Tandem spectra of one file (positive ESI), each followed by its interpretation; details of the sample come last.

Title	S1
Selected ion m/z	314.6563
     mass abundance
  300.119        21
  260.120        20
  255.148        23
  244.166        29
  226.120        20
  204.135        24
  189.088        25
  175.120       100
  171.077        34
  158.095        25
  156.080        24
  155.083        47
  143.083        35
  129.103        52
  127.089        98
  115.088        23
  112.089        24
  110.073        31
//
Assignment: Formula: undetermined. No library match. tR 1.1 min.

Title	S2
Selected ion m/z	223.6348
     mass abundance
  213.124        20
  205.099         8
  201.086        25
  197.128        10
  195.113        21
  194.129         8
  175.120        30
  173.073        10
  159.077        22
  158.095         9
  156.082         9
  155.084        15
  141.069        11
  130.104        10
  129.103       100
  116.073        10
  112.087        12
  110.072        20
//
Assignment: Formula: undetermined. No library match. tR 1.0 min.

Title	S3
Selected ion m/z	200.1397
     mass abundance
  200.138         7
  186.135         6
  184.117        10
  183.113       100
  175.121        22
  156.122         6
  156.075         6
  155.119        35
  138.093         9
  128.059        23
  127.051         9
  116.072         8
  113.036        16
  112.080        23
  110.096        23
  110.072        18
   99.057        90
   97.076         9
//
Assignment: Best ion formula, uncertain: C9H18N3O2+. This spectrum alone may not be enough to confirm it. Confidence 0.73. tR 1.0 min.
Peaks:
97.076 = C5H9N2+
110.072 = C5H8N3+ (loss of C4H10O2)
110.096 = C7H12N+ (loss of C2H6N2O2)
127.051 = C5H7N2O2+ (loss of C4H11N)
138.093 = C8H12NO+ (loss of CH6N2O)
155.119 = C8H15N2O+ (loss of CH3NO)
183.113 = C9H15N2O2+ (loss of NH3)
200.138 = C9H18N3O2+ (precursor)
Structure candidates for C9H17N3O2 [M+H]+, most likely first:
3-(4-aminobutyl)-6-methylpiperazine-2,5-dione, CC1NC(=O)C(CCCCN)NC1=O (0.25)
other (0.75)

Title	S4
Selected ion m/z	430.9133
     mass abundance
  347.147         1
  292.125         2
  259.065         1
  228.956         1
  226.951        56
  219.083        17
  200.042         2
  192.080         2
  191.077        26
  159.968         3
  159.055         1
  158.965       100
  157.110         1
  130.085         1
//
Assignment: Reads as salt cluster ion (C6O6F9Na4+). Confidence 0.95. tR 0.9 min.

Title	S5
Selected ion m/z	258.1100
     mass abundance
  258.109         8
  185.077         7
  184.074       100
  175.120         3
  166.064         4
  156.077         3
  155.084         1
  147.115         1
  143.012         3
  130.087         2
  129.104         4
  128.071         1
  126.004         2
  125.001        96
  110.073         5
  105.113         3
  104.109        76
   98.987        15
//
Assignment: Best ion formula, uncertain: C8H21NO6P+. This spectrum alone may not be enough to confirm it. Confidence 0.72. tR 1.1 min.
Peaks:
125.001 = C2H6O4P+
184.074 = C5H15NO4P+ (loss of C3H6O2)
258.109 = C8H21NO6P+ (precursor)

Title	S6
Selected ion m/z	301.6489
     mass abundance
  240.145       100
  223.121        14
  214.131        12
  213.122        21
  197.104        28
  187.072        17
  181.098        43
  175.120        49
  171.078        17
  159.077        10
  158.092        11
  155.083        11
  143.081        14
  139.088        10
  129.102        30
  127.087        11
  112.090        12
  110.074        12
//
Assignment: Formula: undetermined. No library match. tR 1.0 min.

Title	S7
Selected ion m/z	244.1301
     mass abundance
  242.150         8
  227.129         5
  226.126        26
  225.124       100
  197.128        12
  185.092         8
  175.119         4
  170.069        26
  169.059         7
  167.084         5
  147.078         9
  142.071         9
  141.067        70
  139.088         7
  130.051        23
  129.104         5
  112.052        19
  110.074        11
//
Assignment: Best ion formula, uncertain: C10H18N3O4+. tR 1.0 min.

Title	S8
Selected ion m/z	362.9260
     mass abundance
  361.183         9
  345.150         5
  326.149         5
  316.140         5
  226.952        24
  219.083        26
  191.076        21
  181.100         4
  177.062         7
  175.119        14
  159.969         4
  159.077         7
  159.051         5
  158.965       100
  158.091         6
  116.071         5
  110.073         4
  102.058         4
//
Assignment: Reads as salt cluster ion (C5HO6F6Na4+). Confidence 0.96. tR 0.9 min.

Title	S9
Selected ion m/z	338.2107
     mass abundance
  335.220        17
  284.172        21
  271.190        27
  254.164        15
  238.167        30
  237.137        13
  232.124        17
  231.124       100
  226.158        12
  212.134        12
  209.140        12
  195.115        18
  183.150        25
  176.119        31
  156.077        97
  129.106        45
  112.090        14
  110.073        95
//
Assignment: Formula: undetermined. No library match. tR 0.8 min.

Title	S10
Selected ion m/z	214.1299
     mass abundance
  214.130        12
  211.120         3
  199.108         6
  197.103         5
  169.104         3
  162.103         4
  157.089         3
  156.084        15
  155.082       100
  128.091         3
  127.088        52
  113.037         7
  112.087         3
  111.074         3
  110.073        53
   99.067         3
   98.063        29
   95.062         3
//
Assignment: Best ion formula, uncertain: C8H16N5O2+. This spectrum alone may not be enough to confirm it. Confidence 0.83. tR 1.0 min.
Peaks:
155.082 = C7H11N2O2+ (loss of CH5N3)
214.130 = C8H16N5O2+ (precursor)
Structure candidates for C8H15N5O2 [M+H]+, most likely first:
2-[3-[(2S)-3,6-dioxopiperazin-2-yl]propyl]guanidine, NC(N)=NCCCC1NC(=O)CNC1=O (0.34)
other (0.66)

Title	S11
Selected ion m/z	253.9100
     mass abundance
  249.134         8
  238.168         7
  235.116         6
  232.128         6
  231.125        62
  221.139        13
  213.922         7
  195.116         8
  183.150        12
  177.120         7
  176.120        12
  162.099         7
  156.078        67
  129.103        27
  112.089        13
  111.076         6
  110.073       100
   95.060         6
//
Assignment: Formula: undetermined. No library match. tR 0.8 min.

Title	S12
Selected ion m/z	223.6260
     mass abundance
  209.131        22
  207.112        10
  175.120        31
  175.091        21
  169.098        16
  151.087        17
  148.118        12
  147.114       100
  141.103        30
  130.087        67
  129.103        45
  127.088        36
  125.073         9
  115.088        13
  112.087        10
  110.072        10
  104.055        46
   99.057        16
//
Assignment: Formula: undetermined. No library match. tR 1.1 min.

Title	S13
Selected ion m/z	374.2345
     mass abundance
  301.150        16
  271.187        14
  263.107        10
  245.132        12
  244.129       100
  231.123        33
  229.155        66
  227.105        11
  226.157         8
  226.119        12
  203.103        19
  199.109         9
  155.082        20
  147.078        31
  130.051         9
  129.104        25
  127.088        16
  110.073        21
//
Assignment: Best ion formula, uncertain: C22H32NO4+. Some main peaks are unassigned, so the spectrum may be mixed. tR 1.1 min.

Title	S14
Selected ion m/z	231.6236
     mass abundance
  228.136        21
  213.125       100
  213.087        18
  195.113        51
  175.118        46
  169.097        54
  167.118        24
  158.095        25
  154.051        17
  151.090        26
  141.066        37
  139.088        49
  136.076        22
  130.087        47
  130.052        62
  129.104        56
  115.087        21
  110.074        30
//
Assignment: Formula: undetermined. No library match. tR 1.0 min.

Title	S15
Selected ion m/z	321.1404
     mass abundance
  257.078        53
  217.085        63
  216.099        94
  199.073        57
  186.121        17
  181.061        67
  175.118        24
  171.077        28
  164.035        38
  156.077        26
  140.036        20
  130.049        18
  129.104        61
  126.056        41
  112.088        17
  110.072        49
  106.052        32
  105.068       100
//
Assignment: Ion formula C11H21N4O7+; adduct and structure open. Confidence 0.97. tR 1.0 min.
Peaks:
106.052 = C6H6N2+•
110.072 = C5H8N3+
112.088 = C5H10N3+
126.056 = C6H8NO2+
156.077 = C6H10N3O2+
164.035 = C8H6NO3+
171.077 = C7H11N2O3+
181.061 = C8H9N2O3+
216.099 = C8H14N3O4+
257.078 = C10H13N2O6+ (loss of CH8N2O)

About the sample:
Instrument: maXis
Sample metadata: method: C18 reversed phase, ESI positive, maXis Q-TOF; run type: medium control; medium: BHI liquid medium
Study: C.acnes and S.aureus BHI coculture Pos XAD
